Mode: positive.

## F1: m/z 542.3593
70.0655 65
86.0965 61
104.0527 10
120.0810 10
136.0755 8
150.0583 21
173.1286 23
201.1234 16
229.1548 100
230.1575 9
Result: Small ions: 120.0810 C8H10N+, 86.0965 C5H12N+, 70.0655 C4H8N+. Often a marker: 86.0965 (leucine or isoleucine immonium), 70.0655 (proline immonium); isomers are possible. No formula scored well. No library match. tR 3.0 min.

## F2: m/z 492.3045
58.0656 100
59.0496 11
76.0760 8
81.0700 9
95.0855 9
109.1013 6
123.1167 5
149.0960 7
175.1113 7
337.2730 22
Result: Small ions: 123.1167 C9H15+, 109.1013 C8H13+, 95.0855 C7H11+, 81.0700 C6H9+, 76.0760 C3H10NO+, 59.0496 C3H7O+, 58.0656 C3H8N+. No formula scored well. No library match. tR 5.1 min.

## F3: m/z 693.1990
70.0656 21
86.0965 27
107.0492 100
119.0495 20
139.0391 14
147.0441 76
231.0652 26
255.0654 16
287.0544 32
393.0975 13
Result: Small ions: 86.0965 C5H12N+, 70.0656 C4H8N+. Often a marker: 86.0965 (leucine or isoleucine immonium), 70.0656 (proline immonium); isomers are possible. No formula scored well. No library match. tR 3.2 min.

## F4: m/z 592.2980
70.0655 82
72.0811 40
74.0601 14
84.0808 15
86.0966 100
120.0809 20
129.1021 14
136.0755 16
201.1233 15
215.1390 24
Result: Ion formula probably C26H43N5NaO9+. Another ion of the same compound would help confirm this. tR 2.3 min.
Peak assignments: 70.0655 C4H8N+ | 72.0811 C4H10N+ | 74.0601 C3H8NO+ | 84.0808 C5H10N+ | 86.0966 C5H12N+ | 120.0809 C8H10N+ | 129.1021 C6H13N2O+ | 136.0755 C8H10NO+ | 201.1233 C9H17N2O3+ | 215.1390 C10H19N2O3+

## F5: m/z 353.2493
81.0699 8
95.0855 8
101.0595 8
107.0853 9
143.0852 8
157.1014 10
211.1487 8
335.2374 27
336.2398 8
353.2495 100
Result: Ion formula probably C24H33O2+. tR 3.7 min.
Peak assignments: 81.0699 C6H9+ | 95.0855 C7H11+ | 101.0595 C5H9O2+ | 107.0853 C8H11+ | 143.0852 C11H11+ | 157.1014 C12H13+ | 211.1487 C16H19+ | 335.2374 C24H31O+ | 353.2495 C24H33O2+ precursor

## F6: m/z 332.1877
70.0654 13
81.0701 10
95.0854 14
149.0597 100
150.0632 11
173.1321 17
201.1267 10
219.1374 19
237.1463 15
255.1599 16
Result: Ion formula probably C16H30NO4S+. A better scan would help confirm this. tR 3.2 min.
Peak assignments: 81.0701 C6H9+ | 95.0854 C7H11+ | 149.0597 C9H9O2+ | 173.1321 C13H17+ | 201.1267 C14H17O+ | 219.1374 C14H19O2+ | 255.1599 C14H23O4+

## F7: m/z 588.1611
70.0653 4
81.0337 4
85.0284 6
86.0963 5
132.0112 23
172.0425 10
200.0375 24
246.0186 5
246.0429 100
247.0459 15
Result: Small ions: 86.0963 C5H12N+, 85.0284 C4H5O2+. No formula scored well. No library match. tR 1.1 min.

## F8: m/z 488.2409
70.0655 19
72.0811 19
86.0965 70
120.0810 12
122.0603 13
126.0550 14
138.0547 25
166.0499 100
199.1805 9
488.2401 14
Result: Small ions: 122.0603 C7H8NO+, 120.0810 C8H10N+, 86.0965 C5H12N+, 72.0811 C4H10N+, 70.0655 C4H8N+. Often a marker: 86.0965 (leucine or isoleucine immonium), 70.0655 (proline immonium); isomers are possible. No formula scored well. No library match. tR 2.7 min.

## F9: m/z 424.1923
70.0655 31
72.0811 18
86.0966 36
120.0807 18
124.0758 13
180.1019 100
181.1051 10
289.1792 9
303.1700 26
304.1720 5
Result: Small ions: 120.0807 C8H10N+, 86.0966 C5H12N+, 72.0811 C4H10N+, 70.0655 C4H8N+. Often a marker: 120.0807 (phenylalanine immonium), 86.0966 (leucine or isoleucine immonium), 70.0655 (proline immonium); isomers are possible. No formula scored well. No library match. tR 2.8 min.

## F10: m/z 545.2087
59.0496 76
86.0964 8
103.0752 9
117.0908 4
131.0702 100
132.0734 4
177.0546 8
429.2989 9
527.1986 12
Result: Mass differences fit H2O to 527.1986. Formula candidates: C25H34N2NaO10+ 0.67; C27H33N2O10+ 0.08. If right, neutral C25H34N2O10, [M+Na]+. Assuming C25H34N2NaO10+: assigned ions: 527.1986 C25H32N2NaO9+, 177.0546 C10H9O3+, 131.0702 C6H11O3+, 117.0908 C6H13O2+, 103.0752 C5H11O2+, 86.0964 C5H12N+, 59.0496 C3H7O+. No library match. tR 3.8 min.

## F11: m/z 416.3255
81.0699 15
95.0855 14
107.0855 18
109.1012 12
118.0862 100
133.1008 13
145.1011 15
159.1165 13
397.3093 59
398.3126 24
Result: Ion formula probably C27H43O3+. The selected precursor is its M+1 isotope peak. tR 4.4 min.

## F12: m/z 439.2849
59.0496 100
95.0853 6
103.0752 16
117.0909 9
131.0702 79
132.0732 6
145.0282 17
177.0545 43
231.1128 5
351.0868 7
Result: Small ions: 95.0853 C7H11+, 59.0496 C3H7O+. Formula candidates: C28H39O4+ 0.42. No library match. tR 3.7 min.

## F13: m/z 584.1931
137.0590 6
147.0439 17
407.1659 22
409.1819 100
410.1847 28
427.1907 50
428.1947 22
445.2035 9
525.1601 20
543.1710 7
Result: No formula scored well. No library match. tR 3.8 min.

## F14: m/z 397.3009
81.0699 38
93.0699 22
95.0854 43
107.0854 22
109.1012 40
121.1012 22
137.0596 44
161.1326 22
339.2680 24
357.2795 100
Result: Small ions: 161.1326 C12H17+, 121.1012 C9H13+, 109.1012 C8H13+, 107.0854 C8H11+, 95.0854 C7H11+, 93.0699 C7H9+, 81.0699 C6H9+. No formula scored well. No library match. tR 4.6 min.

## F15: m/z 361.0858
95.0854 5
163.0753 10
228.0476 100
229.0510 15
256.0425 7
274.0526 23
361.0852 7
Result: Formula candidates: C17H17N2O5S+ 0.33. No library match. tR 3.4 min.

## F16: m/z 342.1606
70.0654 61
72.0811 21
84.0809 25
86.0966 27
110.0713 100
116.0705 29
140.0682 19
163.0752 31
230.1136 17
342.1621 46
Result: Small ions: 116.0705 C5H10NO2+, 86.0966 C5H12N+, 84.0809 C5H10N+, 72.0811 C4H10N+, 70.0654 C4H8N+. Often a marker: 86.0966 (leucine or isoleucine immonium), 84.0809 (lysine or pipecolate immonium), 70.0654 (proline immonium); isomers are possible. No formula scored well. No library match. tR 0.6 min.

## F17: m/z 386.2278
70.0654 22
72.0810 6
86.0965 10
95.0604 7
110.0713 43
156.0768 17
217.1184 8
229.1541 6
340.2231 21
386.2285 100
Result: Ion formula probably C18H32N3O6+. Likely class: Carboxylic acids and derivatives. tR 1.6 min.
Peak assignments: 70.0654 C4H8N+ | 72.0810 C4H10N+ | 86.0965 C5H12N+ | 95.0604 C5H7N2+ | 110.0713 C5H8N3+ | 156.0768 C6H10N3O2+ | 217.1184 C9H17N2O4+ | 229.1541 C11H21N2O3+ | 340.2231 C17H30N3O4+ | 386.2285 C18H32N3O6+ precursor

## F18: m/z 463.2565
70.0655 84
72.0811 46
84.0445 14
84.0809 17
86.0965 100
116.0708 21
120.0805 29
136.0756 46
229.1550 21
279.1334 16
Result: Ion formula probably C23H35N4O6+. tR 2.2 min.
Peak assignments: 70.0655 C4H8N+ | 72.0811 C4H10N+ | 84.0445 C4H6NO+ | 84.0809 C5H10N+ | 86.0965 C5H12N+ | 116.0708 C5H10NO2+ | 120.0805 C8H10N+ | 136.0756 C8H10NO+ | 229.1550 C11H21N2O3+ | 279.1334 C14H19N2O4+

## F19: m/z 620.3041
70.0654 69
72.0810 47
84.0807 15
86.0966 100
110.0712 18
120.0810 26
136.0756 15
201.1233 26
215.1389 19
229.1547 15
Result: Small ions: 120.0810 C8H10N+, 86.0966 C5H12N+, 84.0807 C5H10N+, 72.0810 C4H10N+, 70.0654 C4H8N+. Often a marker: 120.0810 (phenylalanine immonium), 86.0966 (leucine or isoleucine immonium), 84.0807 (lysine or pipecolate immonium); isomers are possible. No formula scored well. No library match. tR 2.6 min.

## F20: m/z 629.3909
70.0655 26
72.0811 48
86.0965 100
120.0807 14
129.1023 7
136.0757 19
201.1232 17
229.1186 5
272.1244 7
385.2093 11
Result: Likely formula C29H52N6O9 ([M+H]+, ion C29H53N6O9+). tR 3.0 min.
Peak assignments: 70.0655 C4H8N+ | 72.0811 C4H10N+ | 86.0965 C5H12N+ | 120.0807 C8H10N+ | 129.1023 C6H13N2O+ | 136.0757 C8H10NO+ | 201.1232 C9H17N2O3+ | 272.1244 C11H18N3O5+

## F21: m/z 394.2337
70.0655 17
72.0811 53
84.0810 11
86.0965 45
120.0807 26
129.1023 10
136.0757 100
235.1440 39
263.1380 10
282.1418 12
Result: Likely formula C20H31N3O5 ([M+H]+, ion C20H32N3O5+). tR 2.3 min.
Chance of each structure for C20H31N3O5 [M+H]+: 0.07 Tyr-Val-Leu, CC(C)CC(NC(=O)C(NC(=O)C(N)Cc1ccc(O)cc1)C(C)C)C(=O)O | 0.03 Val-Tyr-Ile, CCC(C)C(NC(=O)C(Cc1ccc(O)cc1)NC(=O)C(N)C(C)C)C(=O)O | 0.90 something else
Peak assignments: 70.0655 C4H8N+ | 72.0811 C4H10N+ | 84.0810 C5H10N+ | 86.0965 C5H12N+ | 120.0807 C8H10N+ | 129.1023 C6H13N2O+ | 136.0757 C8H10NO+ | 235.1440 C13H19N2O2+ | 263.1380 C14H19N2O3+

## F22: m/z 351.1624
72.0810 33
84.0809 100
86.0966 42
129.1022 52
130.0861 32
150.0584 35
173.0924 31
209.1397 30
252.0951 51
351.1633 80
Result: Likely formula C14H24N4O5 ([M+Na]+, ion C14H24N4NaO5+). Another ion of the same compound would help confirm this. tR 0.5 min.
Peak assignments: 72.0810 C4H10N+ | 84.0809 C5H10N+ | 86.0966 C5H12N+ | 129.1022 C6H13N2O+ | 130.0861 C6H12NO2+ | 173.0924 C7H13N2O3+ | 209.1397 C10H17N4O+ | 252.0951 C9H15N3NaO4+ | 351.1633 C14H24N4NaO5+ precursor

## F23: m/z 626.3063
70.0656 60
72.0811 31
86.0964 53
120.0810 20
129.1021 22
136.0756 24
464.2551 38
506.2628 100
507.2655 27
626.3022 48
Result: Mass differences fit C6H10O5 to 464.2551. Small ions: 120.0810 C8H10N+, 86.0964 C5H12N+, 72.0811 C4H10N+, 70.0656 C4H8N+. Often a marker: 120.0810 (phenylalanine immonium), 86.0964 (leucine or isoleucine immonium), 70.0656 (proline immonium); isomers are possible. No formula scored well. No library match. tR 2.2 min.

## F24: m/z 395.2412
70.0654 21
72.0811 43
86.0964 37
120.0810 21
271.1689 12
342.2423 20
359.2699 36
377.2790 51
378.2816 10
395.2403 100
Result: Small ions: 120.0810 C8H10N+, 86.0964 C5H12N+, 72.0811 C4H10N+, 70.0654 C4H8N+. Often a marker: 120.0810 (phenylalanine immonium), 86.0964 (leucine or isoleucine immonium), 70.0654 (proline immonium); isomers are possible. No formula scored well. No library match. tR 3.0 min.

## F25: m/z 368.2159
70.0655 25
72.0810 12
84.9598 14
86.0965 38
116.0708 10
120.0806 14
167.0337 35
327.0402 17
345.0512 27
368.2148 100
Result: Small ions: 120.0806 C8H10N+, 116.0708 C5H10NO2+, 86.0965 C5H12N+, 72.0810 C4H10N+, 70.0655 C4H8N+. Often a marker: 120.0806 (phenylalanine immonium), 86.0965 (leucine or isoleucine immonium), 70.0655 (proline immonium); isomers are possible. No formula scored well. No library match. tR 2.7 min.

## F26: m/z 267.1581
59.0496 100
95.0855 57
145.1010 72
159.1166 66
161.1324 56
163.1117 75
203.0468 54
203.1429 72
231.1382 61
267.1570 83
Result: Mass differences fit 2 H2O to 231.1382, CH2O2 + H2O to 203.1429. Small ions: 161.1324 C12H17+, 159.1166 C12H15+, 145.1010 C11H13+, 95.0855 C7H11+, 59.0496 C3H7O+. No formula scored well. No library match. tR 2.5 min.

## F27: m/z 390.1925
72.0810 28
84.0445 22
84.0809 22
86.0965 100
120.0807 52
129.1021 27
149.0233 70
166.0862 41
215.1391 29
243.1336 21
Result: Small ions: 120.0807 C8H10N+, 86.0965 C5H12N+, 84.0809 C5H10N+, 84.0445 C4H6NO+, 72.0810 C4H10N+. Often a marker: 120.0807 (phenylalanine immonium), 86.0965 (leucine or isoleucine immonium), 84.0809 (lysine or pipecolate immonium); isomers are possible. No formula scored well. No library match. tR 0.5 min.

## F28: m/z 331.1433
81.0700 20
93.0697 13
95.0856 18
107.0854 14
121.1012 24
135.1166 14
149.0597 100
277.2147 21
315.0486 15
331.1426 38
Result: Small ions: 135.1166 C10H15+, 121.1012 C9H13+, 107.0854 C8H11+, 95.0856 C7H11+, 93.0697 C7H9+, 81.0700 C6H9+. Formula candidates: C21H19N2O2+ 0.27. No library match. tR 3.6 min.

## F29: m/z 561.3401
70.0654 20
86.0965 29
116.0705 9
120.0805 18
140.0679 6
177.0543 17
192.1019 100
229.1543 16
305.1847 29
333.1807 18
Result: Small ions: 120.0805 C8H10N+, 116.0705 C5H10NO2+, 86.0965 C5H12N+, 70.0654 C4H8N+. Often a marker: 120.0805 (phenylalanine immonium), 86.0965 (leucine or isoleucine immonium), 70.0654 (proline immonium); isomers are possible. No formula scored well. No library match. tR 3.5 min.

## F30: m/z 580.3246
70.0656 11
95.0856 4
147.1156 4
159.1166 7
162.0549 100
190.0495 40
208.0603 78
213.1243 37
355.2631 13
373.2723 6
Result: Small ions: 159.1166 C12H15+, 70.0656 C4H8N+. Formula candidates: C27H51NO10P+ 0.42. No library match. tR 4.6 min.

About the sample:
Sample origin: Mus musculus
Instrument: Q Exactive
Sample: material: feces; method: C18 UHPLC, Q Exactive, positive mode; strain: C57BL/6N
Dataset: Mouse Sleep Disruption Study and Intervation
